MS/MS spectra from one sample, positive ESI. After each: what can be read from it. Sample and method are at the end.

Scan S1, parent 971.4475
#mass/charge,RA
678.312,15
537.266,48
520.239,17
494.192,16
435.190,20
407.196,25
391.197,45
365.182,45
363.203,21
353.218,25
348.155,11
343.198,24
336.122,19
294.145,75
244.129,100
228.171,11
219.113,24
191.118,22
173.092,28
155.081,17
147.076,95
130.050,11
Fragments with one fitting formula: 173.092 C7H13N2O3+, 147.076 C5H11N2O3+, 130.050 C5H8NO3+. RT = 3.7 min

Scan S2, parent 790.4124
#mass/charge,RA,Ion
790.413,27,C41H56N7O9+ (precursor)
562.265,5,C30H36N5O6+
530.297,16,C27H40N5O6+
408.192,8,
390.181,6,C23H24N3O3+
384.232,11,
383.229,100,
365.218,5,
337.223,8,
286.176,29,C13H24N3O4+
270.145,5,C12H20N3O4+
261.123,16,C14H17N2O3+
252.134,4,C12H18N3O3+
245.128,8,C14H17N2O2+
233.128,14,C13H17N2O2+
230.158,6,
229.155,92,C11H21N2O3+
217.133,6,C13H17N2O+
155.081,14,C7H11N2O2+
136.076,7,C8H10NO+
127.087,4,C6H11N2O+
120.081,15,C8H10N+
Likely CCC(C)C(NC(=O)C1CCCN1C(=O)CNC(=O)C1CCCN1C(=O)C(Cc1ccccc1)NC(=O)C1CCCN1C(=O)C(N)Cc1ccc(O)cc1)C(=O)O or a close isomer (C41H55N7O9, [M+H]+). RT = 3.7 min.
Ranked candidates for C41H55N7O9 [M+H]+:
  0.73 CCC(C)C(NC(=O)C1CCCN1C(=O)CNC(=O)C1CCCN1C(=O)C(Cc1ccccc1)NC(=O)C1CCCN1C(=O)C(N)Cc1ccc(O)cc1)C(=O)O
  0.27 something else

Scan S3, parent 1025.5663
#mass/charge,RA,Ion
927.496,10,
926.495,29,C45H68N9O12+ loss of C5H9NO
683.394,17,
682.392,100,
655.398,12,
654.397,52,
584.328,15,
583.323,81,
554.334,33,
526.339,17,
486.270,12,
455.264,40,
454.228,19,
441.251,16,
427.270,15,
413.253,12,
344.182,22,
342.181,29,C19H24N3O3+
245.128,13,C14H17N2O2+
227.103,11,C10H15N2O4+
197.128,20,C10H17N2O2+
169.134,18,C9H17N2O+
Ion formula probably C50H77N10O13+. RT = 3.8 min

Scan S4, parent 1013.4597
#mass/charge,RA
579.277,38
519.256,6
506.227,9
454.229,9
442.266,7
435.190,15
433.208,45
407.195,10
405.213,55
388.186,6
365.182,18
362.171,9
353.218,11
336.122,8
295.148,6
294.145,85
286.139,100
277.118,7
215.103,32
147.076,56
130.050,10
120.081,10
Fragments with one fitting formula: 147.076 C5H11N2O3+, 130.050 C5H8NO3+, 120.081 C8H10N+. RT = 3.9 min

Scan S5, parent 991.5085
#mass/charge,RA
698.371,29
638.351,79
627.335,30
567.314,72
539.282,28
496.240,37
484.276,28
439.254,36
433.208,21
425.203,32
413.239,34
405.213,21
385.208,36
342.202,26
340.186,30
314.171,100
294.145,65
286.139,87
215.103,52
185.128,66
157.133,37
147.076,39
Fragments with one fitting formula: 147.076 C5H11N2O3+. RT = 3.7 min

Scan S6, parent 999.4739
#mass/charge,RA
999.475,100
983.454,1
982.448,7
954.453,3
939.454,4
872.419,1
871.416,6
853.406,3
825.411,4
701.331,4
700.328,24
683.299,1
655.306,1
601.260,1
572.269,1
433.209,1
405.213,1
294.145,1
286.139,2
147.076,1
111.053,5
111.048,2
Precursor loses NH3 to 982.448, CH3NO to 954.453, C2H4O2 to 939.454. RT = 3.7 min

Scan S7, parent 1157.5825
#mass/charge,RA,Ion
718.340,23,
700.330,25,
691.349,7,
690.346,38,
672.335,7,
647.302,10,C29H47N2O14+
629.290,7,
605.256,36,
587.245,14,
569.236,14,
551.225,8,
534.219,34,
516.208,16,
498.198,9,
470.203,11,C22H32NO10+
440.250,46,C19H38NO10+
419.191,15,
401.182,14,
314.150,16,C17H20N3O3+
229.155,100,C11H21N2O3+
212.103,55,C9H14N3O3+
167.081,8,C8H11N2O2+
Ion formula probably C58H85N4O20+. Another ion of the same compound would help confirm this. RT = 3.7 min

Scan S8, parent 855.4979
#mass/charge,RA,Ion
496.313,12,
478.302,13,
468.318,6,
459.260,4,
397.244,34,
395.266,5,
379.235,5,
369.250,7,
361.195,12,
360.192,100,
298.176,11,
296.197,9,C15H26N3O3+
263.139,24,C14H19N2O3+
197.128,10,C10H17N2O2+
169.134,6,C9H17N2O+
[M+H]+ of C43H66N8O10; a weak lead is CC(C)C(NC(=O)C(NC(=O)C1CCCN1C(=O)C(N)C(C)O)C(C)C)C(=O)NC(C(=O)N1CCCC1C(=O)N1CCCC1C(=O)NC(Cc1ccccc1)C(=O)O)C(C)C or something close to it. Class: Polypeptides. RT = 3.8 min.
Ranked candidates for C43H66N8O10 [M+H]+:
  0.62 CC(C)C(NC(=O)C(NC(=O)C1CCCN1C(=O)C(N)C(C)O)C(C)C)C(=O)NC(C(=O)N1CCCC1C(=O)N1CCCC1C(=O)NC(Cc1ccccc1)C(=O)O)C(C)C
  0.38 something else

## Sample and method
Sample origin: Streptomyces sp.
MS platform: Q Exactive
Study design: Culture extracts of about 100 Streptomyces strains grown on ISP-2 agar medium were profiled by untargeted LC-MS/MS to expand public MS/MS data on actinomycete natural products. The design is a survey of many strains, with no treatment comparison.
Preparation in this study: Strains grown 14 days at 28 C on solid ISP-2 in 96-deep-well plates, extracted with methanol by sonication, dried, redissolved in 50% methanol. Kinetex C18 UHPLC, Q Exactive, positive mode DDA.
Sample metadata: medium: ISP-2 agar; material: culture extract; method: C18 reversed phase, positive mode DDA, Q Exactive; time: 14 days; extract: methanol
Title: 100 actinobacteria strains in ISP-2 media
